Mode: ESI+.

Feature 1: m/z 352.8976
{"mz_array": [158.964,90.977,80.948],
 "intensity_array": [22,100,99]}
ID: Likely inorganic or metal-containing ion. (p = 0.80). It comes off at 13.7 min.

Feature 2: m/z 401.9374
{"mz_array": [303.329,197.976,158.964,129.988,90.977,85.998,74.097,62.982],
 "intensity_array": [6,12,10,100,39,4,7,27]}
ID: Likely inorganic or metal-containing ion. (p = 0.80). It comes off at 13.8 min.

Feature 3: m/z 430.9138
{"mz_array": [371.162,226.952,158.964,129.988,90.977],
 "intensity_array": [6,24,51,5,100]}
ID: Likely salt cluster ion: C6H6O12Na7+. (p = 0.84). It comes off at 13.8 min.

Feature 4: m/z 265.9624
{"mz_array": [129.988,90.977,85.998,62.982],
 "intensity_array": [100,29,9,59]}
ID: Likely inorganic or metal-containing ion. (p = 0.80). It comes off at 13.9 min.

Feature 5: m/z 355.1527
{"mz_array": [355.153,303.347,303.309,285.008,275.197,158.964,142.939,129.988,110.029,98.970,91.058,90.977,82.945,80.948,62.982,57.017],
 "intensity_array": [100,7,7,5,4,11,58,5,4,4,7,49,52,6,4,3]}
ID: Likely siloxane background ion. A better scan would help confirm this. (p = 0.93). It comes off at 13.9 min.

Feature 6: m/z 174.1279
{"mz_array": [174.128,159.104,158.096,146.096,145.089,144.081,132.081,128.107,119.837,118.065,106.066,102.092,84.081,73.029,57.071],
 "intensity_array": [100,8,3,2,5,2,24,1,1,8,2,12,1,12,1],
 "assignment": ["C12H16N+ (precursor)","C11H13N+•","C11H12N+","C10H12N+","C10H11N+•","C10H10N+","C9H10N+","","","C8H8N+","C7H8N+","","C5H10N+","","C4H9+"]}
ID: [M+H]+ of C12H15N, probably 2,2,4-Trimethyl-1,2-dihydroquinoline, CC1=CC(C)(C)Nc2ccccc21. Class: Quinolines and derivatives. (p = 0.76). It comes off at 13.9 min.
Possible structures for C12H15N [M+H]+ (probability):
76% 2,2,4-Trimethyl-1,2-dihydroquinoline, CC1=CC(C)(C)Nc2ccccc21
24% other

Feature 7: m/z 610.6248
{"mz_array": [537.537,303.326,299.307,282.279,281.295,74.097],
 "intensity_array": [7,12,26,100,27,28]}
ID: Candidate ion formulas, none certain: C38H80N3O2+ (score 0.84, explains 73%). Top candidate: [M+H]+ of C38H79N3O2. Assuming C38H80N3O2+: fragment formulas: 537.537 C34H69N2O2+, 299.307 C18H39N2O+, 282.279 C18H36NO+, 281.295 C18H37N2+, 74.097 C4H12N+. It comes off at 13.9 min.

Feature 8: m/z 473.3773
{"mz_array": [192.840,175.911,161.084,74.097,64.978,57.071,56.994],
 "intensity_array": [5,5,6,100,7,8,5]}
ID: Candidate ion formulas, none certain: C26H53N2O3S+ (score 0.10, explains 50%). Fragments with one fitting formula: 74.097 C4H12N+. It comes off at 13.9 min.

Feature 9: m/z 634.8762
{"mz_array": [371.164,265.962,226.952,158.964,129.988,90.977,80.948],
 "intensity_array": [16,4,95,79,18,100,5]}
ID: Likely inorganic or metal-containing ion. (p = 0.80). It comes off at 13.9 min.

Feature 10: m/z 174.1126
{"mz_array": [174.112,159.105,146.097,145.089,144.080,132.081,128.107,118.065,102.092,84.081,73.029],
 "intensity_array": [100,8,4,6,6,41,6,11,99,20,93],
 "assignment": ["C8H16NO3+ (precursor)","","","","","","C7H14NO+","","C5H12NO+","C5H10N+","C3H5O2+"]}
ID: Tentative composition C8H16NO3+. (p = 0.81). It comes off at 13.9 min.

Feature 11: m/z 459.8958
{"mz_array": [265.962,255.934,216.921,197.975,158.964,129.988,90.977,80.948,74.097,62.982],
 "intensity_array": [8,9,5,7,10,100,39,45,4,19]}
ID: Likely inorganic or metal-containing ion. (p = 0.80). It comes off at 13.9 min.

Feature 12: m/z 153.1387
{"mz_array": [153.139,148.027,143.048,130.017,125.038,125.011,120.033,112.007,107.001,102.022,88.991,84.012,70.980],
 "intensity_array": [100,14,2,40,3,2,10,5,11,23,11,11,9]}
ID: Tentative composition C9H17N2+. This ion alone may not settle the call. Some main peaks are unassigned, so the spectrum may be mixed. It comes off at 13.9 min.

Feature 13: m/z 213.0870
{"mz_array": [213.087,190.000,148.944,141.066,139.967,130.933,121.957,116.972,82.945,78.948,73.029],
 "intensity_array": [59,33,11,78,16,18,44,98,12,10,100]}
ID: Ion formula C9H13N2O4+; adduct and structure open. A better scan would help confirm this. It comes off at 13.9 min.

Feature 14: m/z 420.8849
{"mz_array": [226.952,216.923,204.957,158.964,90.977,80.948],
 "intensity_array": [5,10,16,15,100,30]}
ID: Likely inorganic or metal-containing ion. (p = 0.80). It comes off at 14.0 min.

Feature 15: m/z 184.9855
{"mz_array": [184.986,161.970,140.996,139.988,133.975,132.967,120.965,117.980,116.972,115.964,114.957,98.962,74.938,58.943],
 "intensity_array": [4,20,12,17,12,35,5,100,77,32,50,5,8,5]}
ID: Likely inorganic or metal-containing ion. (p = 0.80). It comes off at 14.0 min.

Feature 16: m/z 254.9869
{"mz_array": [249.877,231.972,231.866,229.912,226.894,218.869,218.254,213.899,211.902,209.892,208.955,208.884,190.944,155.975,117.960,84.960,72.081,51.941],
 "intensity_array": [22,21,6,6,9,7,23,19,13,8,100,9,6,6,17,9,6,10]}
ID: Likely inorganic or metal-containing ion. (p = 0.80). It comes off at 14.0 min.

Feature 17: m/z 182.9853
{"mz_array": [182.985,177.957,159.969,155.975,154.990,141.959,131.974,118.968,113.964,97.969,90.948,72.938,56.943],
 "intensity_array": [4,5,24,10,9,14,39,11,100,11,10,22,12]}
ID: Likely inorganic or metal-containing ion. (p = 0.80). It comes off at 14.0 min.

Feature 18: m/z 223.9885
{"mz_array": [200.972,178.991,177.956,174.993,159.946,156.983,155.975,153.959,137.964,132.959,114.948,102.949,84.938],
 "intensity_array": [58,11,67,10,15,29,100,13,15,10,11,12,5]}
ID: Likely inorganic or metal-containing ion. (p = 0.80). It comes off at 14.0 min.

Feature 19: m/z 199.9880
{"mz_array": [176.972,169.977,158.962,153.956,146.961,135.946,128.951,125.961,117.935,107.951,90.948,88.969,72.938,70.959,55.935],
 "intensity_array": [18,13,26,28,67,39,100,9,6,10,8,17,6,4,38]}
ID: Likely inorganic or metal-containing ion. (p = 0.80). It comes off at 14.0 min.

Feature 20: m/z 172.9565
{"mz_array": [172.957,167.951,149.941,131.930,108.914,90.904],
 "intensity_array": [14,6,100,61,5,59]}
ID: Likely inorganic or metal-containing ion. (p = 0.80). It comes off at 14.0 min.

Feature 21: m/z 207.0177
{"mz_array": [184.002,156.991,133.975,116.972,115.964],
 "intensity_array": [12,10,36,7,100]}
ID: Likely inorganic or metal-containing ion. A better scan would help confirm this. (p = 0.78). It comes off at 14.0 min.

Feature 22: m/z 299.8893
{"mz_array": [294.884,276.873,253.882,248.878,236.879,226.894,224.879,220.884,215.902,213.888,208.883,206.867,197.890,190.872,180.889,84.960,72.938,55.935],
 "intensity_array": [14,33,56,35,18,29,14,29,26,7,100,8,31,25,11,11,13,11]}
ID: Likely inorganic or metal-containing ion. (p = 0.80). It comes off at 14.0 min.

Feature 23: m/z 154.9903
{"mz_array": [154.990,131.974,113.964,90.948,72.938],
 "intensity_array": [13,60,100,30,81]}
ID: Likely inorganic or metal-containing ion. (p = 0.80). It comes off at 14.0 min.

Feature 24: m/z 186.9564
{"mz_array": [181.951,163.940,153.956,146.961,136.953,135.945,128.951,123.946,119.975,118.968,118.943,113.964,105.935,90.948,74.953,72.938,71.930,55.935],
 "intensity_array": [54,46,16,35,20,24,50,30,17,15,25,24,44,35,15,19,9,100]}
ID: Likely inorganic or metal-containing ion. (p = 0.80). It comes off at 14.0 min.

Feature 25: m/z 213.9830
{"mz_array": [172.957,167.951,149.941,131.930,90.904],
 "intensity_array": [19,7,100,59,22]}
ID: Likely inorganic or metal-containing ion. (p = 0.80). It comes off at 14.0 min.

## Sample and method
Source given for the study: environmental samples
Acquired on: Q Exactive HF
Preparation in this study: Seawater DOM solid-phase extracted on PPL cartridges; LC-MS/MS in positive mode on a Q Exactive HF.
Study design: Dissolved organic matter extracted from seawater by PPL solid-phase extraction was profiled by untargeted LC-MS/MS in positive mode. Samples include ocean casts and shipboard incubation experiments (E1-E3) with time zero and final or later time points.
Setting: incubation experiment E2
Extract: PPL solid-phase extraction
Material: seawater dissolved organic matter
Method: LC-MS/MS positive mode, Q Exactive HF
Data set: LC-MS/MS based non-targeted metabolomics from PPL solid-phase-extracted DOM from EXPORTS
